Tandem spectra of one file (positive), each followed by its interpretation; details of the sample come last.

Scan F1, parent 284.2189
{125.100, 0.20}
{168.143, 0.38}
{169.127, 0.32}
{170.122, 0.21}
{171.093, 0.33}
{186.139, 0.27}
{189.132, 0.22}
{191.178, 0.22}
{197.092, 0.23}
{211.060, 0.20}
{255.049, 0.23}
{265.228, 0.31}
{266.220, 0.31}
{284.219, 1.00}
Tentative composition C16H30NO3+. This scan alone may not settle the call. Some main peaks are unassigned, so the spectrum may be mixed. Elutes at 5.1 min.

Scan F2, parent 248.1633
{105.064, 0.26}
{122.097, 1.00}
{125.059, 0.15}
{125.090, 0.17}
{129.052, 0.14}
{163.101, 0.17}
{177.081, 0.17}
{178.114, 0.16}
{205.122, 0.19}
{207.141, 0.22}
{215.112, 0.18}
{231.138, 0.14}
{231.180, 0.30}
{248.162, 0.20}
Tentative composition C15H22NO2+. This scan alone may not settle the call. Confidence 0.87. Elutes at 5.6 min.
Peaks: m/z 122.097 C8H12N+ | m/z 125.059 C7H9O2+ | m/z 205.122 C13H17O2+ (loss of C2H5N) | m/z 231.138 C15H19O2+ (loss of NH3)

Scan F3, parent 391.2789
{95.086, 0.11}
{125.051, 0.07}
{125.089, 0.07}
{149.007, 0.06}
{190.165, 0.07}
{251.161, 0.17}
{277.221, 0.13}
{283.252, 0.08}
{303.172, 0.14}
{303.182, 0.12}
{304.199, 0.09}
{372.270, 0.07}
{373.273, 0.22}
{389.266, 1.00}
Ranked ion formulas (unconfirmed): C19H39N2O6+ 0.10. Elutes at 7.6 min.

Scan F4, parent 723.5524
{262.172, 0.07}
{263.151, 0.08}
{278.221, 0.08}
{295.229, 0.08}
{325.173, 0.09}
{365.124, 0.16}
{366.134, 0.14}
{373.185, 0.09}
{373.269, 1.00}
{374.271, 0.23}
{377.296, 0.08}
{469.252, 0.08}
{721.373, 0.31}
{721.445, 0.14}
Tentative composition C44H76NaO6+. Another ion of the same compound would help confirm this. Confidence 0.71. Elutes at 7.8 min.
Peaks: m/z 263.151 C12H23O6+ | m/z 295.229 C18H31O3+ | m/z 373.269 C22H38NaO3+ | m/z 469.252 C26H38NaO6+

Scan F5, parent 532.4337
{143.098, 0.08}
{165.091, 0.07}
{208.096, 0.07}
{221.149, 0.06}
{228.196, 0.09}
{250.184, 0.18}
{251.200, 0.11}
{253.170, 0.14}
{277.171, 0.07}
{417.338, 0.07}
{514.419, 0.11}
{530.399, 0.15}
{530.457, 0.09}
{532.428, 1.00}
Tentative composition C31H59NNaO4+. Another ion of the same compound would help confirm this. Confidence 0.77. Elutes at 8.8 min.
Peaks: m/z 165.091 C10H13O2+ | m/z 221.149 C12H22NaO2+ | m/z 228.196 C13H26NO2+ | m/z 514.419 C31H57NNaO3+ (loss of H2O) | m/z 532.428 C31H59NNaO4+ (precursor)

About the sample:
Organism: Homo sapiens
MS platform: maXis
Extract: 80% methanol
Method: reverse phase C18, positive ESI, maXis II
Clinical group: deceased
Material: skin swab
Treatment: decomposition of donor body outdoors
Title: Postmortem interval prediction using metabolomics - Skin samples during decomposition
